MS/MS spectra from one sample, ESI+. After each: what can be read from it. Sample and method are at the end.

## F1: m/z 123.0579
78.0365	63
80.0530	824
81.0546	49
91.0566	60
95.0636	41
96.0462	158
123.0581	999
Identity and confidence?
Mass differences fit HCN to 96.0462, HNCO to 80.0530. Small ions: 96.0462 C5H6NO+. No confident formula. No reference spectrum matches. Eluted at 609 s.

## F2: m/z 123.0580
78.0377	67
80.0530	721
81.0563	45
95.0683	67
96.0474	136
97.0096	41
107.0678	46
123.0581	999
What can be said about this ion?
Mass differences fit HCN to 96.0474, HNCO to 80.0530. No confident formula. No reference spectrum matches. Eluted at 610 s.

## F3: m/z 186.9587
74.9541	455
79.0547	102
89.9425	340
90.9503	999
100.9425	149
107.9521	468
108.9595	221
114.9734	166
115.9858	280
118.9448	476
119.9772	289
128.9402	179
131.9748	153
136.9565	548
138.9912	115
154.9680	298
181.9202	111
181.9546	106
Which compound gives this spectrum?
Reads as inorganic or metal-containing ion. Eluted at 611 s.

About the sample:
Species: Mus musculus
MS platform: maXis
Preparation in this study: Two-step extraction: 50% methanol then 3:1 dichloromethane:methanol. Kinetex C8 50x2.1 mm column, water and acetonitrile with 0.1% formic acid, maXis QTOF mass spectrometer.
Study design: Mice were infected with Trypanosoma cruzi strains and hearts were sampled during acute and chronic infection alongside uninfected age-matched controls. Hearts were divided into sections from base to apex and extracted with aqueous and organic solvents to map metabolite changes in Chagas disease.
Material: heart tissue
Health: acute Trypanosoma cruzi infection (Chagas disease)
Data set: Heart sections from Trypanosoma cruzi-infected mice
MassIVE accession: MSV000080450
